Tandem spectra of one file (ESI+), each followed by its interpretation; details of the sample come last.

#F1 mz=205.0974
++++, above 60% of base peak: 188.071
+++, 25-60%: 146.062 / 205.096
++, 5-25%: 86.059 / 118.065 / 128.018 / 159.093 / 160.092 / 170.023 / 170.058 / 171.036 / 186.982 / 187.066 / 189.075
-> Likely Tryptophan, NC(Cc1c[nH]c2ccccc12)C(=O)O (C11H12N2O2, [M+H]+). Likely class: Indoles and derivatives. A better scan would help confirm this. RT 0.9 min.
Candidates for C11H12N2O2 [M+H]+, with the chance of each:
- Tryptophan, NC(Cc1c[nH]c2ccccc12)C(=O)O, p=74%
- other, p=26%
Fragment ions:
- 118.065 C8H8N+ (piece *c1c[nH]c2ccccc12)
- 188.071 C11H10NO2+ (loss of NH3)
- 205.096 C11H13N2O2+ (precursor)

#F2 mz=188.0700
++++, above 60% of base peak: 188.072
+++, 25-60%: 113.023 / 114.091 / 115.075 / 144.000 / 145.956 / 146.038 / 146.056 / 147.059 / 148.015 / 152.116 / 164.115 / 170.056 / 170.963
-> No formula scored well. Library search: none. RT 0.9 min.

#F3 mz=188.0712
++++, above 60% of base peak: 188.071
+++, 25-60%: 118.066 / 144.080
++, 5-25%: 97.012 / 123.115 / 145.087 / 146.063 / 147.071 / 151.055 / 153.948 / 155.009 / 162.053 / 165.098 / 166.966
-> The ion is C11H10NO2+. A better scan would help confirm this. Some main peaks are unassigned, so the spectrum may be mixed. RT 0.9 min.

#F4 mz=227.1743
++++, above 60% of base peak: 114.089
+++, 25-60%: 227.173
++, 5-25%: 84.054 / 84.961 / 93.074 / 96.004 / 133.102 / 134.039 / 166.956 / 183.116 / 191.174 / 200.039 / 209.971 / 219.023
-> The ion at 114.089 would be the monomer if this is a proton-bound dimer. No formula scored well. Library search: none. RT 1.1 min.

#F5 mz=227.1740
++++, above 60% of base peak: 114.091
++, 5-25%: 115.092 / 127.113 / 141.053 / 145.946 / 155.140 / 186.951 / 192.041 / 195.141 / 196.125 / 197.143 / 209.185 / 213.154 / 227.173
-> The ion at 114.091 would be the monomer if this is a proton-bound dimer. No formula scored well. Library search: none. RT 1.1 min.

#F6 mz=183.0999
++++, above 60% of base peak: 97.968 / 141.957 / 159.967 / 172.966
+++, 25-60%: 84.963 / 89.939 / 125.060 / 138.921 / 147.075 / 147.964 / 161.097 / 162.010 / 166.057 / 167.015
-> Fragments with one fitting formula: 125.060 C7H9O2+. No formula scored well. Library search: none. RT 1.2 min.

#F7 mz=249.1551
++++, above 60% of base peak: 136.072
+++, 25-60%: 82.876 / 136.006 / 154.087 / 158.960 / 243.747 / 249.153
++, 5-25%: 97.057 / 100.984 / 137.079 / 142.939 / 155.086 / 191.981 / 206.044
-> No formula scored well. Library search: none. RT 1.5 min.

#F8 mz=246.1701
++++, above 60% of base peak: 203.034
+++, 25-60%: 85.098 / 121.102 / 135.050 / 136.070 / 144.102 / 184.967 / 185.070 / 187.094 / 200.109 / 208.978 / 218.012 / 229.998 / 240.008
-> Losses from the precursor: C3H9N to 187.094. Fragments with one fitting formula: 144.102 C7H14NO2+. No formula scored well. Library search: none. RT 1.8 min.

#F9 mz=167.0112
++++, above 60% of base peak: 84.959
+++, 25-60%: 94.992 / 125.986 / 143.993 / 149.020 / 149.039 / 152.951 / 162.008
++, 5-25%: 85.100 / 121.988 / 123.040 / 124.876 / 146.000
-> Losses from the precursor: CH3NO to 121.988. No formula scored well. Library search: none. RT 1.9 min.

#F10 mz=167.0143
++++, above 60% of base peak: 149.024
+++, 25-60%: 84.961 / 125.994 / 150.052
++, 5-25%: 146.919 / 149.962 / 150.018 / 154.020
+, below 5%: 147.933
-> Probably not a sample metabolite as such: calcium adduct ion, CaC5H7N2O2+. A better scan would help confirm this. RT 1.9 min.

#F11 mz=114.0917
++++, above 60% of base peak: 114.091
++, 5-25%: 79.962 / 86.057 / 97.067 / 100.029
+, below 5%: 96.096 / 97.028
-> Ion formula probably C6H12NO+. A better scan would help confirm this. RT 2.0 min.

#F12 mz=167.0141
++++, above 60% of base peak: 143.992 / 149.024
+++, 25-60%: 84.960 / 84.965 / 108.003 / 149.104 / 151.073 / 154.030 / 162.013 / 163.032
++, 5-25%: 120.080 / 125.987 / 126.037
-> Probably not a sample metabolite as such: calcium adduct ion, CaC5H7N2O2+. A better scan would help confirm this. RT 2.0 min.

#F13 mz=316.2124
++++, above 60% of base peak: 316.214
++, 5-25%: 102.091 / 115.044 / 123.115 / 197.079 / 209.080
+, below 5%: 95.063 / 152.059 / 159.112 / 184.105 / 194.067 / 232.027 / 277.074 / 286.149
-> Ion formula probably C16H30NO5+. This spectrum alone may not be enough to confirm it. RT 2.4 min.

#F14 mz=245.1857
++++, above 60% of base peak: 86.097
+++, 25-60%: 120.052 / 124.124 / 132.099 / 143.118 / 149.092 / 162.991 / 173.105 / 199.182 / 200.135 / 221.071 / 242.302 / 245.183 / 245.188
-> Fragments with one fitting formula: 149.092 C5H13N2O3+, 86.097 C5H12N+. Possible markers: 86.097 (leucine or isoleucine immonium). No formula scored well. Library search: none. RT 2.4 min.

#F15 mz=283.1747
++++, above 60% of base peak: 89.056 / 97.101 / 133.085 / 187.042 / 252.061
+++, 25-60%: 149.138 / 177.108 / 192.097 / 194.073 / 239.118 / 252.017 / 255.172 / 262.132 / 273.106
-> No formula scored well. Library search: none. RT 2.4 min.

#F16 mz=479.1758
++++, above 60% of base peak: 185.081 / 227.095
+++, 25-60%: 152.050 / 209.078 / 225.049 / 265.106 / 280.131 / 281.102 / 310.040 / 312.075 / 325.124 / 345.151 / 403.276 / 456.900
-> No formula scored well. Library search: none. RT 2.4 min.

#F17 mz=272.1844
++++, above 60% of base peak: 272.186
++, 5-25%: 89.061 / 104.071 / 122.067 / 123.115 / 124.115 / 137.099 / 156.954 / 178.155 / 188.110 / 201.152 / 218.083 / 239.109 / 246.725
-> Fragments with one fitting formula: 104.071 C4H10NO2+, 89.061 C4H9O2+. Possible markers: 89.061 (polyethylene glycol unit). No formula scored well. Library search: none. RT 2.4 min.

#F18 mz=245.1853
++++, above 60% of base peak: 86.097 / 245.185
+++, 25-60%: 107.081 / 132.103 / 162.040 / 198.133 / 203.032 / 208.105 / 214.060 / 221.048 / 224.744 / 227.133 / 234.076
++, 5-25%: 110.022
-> Fragments with one fitting formula: 107.081 C3H11N2O2+, 86.097 C5H12N+. Possible markers: 86.097 (leucine or isoleucine immonium). No formula scored well. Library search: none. RT 2.4 min.

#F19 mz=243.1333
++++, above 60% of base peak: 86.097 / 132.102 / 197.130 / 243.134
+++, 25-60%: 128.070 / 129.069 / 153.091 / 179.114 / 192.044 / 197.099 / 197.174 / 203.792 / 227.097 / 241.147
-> Losses from the precursor: CH2O2 + H2O to 179.114. Fragments with one fitting formula: 86.097 C5H12N+. Possible markers: 86.097 (leucine or isoleucine immonium). No formula scored well. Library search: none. RT 2.6 min.

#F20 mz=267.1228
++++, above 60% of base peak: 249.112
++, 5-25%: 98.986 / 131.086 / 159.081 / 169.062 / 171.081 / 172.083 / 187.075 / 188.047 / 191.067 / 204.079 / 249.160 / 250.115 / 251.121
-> Ion formula probably C12H20NaO5+. RT 2.9 min.

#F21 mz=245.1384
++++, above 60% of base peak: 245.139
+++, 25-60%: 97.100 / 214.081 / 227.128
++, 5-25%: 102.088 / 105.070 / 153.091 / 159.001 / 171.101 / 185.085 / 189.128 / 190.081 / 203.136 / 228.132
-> Ion formula probably C12H21O5+. A better scan would help confirm this. Some main peaks are unassigned, so the spectrum may be mixed. RT 3.1 min.

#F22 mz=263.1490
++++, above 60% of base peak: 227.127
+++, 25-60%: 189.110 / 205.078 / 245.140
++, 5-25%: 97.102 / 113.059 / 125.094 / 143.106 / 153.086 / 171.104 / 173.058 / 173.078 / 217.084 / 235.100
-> Ion formula probably C12H23O6+. This spectrum alone may not be enough to confirm it. RT 3.1 min.

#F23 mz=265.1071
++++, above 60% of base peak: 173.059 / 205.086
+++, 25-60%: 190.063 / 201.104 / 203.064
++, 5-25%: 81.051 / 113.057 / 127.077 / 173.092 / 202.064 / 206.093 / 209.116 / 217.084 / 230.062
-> Ion formula probably C12H18NaO5+. RT 3.2 min.

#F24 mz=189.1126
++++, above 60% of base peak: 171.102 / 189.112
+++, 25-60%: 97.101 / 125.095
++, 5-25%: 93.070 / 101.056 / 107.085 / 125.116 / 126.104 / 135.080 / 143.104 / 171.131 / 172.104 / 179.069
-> Tentatively Azelaic acid, O=C(O)CCCCCCCC(=O)O (C9H16O4, [M+H]+). Likely class: Fatty Acyls. RT 3.2 min.
Candidates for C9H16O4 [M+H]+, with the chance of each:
- Azelaic acid, O=C(O)CCCCCCCC(=O)O, p=65%
- other, p=35%
Fragment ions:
- 93.070 C7H9+ (loss of C2H8O4)
- 97.101 C7H13+ (loss of C2H4O4)
- 107.085 C8H11+ (loss of CH6O4)
- 125.095 C8H13O+ (loss of CH2O2 + H2O)
- 135.080 C9H11O+ (loss of 3 H2O)
- 171.102 C9H15O3+ (loss of H2O)
- 189.112 C9H17O4+ (precursor)

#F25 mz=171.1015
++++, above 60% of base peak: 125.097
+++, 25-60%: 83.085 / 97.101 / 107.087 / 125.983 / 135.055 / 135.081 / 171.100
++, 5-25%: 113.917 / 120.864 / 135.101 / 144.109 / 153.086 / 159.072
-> Losses from the precursor: C2H2O3 to 97.101. Fragments with one fitting formula: 97.101 C7H13+, 83.085 C6H11+. No formula scored well. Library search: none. RT 3.2 min.

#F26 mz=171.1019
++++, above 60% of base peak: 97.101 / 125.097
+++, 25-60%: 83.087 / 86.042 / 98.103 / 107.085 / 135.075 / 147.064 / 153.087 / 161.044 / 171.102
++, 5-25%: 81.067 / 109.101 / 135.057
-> Ion formula probably C9H15O3+. RT 3.3 min.

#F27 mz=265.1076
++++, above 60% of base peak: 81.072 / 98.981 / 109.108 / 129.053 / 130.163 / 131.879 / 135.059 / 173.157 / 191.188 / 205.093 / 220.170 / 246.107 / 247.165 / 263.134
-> Ion formula probably C14H17O5+. A better scan would help confirm this. Some main peaks are unassigned, so the spectrum may be mixed. RT 3.3 min.

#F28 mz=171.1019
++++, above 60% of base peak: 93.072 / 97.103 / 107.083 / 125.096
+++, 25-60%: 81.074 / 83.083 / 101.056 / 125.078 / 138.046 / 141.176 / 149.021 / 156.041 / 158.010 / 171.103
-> Losses from the precursor: CH2O2 to 125.096. No formula scored well. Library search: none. RT 3.3 min.

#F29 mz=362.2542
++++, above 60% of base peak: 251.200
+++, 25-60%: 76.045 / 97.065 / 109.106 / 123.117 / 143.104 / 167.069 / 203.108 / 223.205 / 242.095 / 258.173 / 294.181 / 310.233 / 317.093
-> Fragments with one fitting formula: 123.117 C9H15+, 97.065 C6H9O+. No formula scored well. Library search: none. RT 3.3 min.

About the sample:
Source: Homo sapiens
Acquired on: maXis
This injection: clinical group: healthy; extract: ethanol-water (1:1); method: C18 reverse phase, ESI positive, maXis; material: hand skin swab
Dataset: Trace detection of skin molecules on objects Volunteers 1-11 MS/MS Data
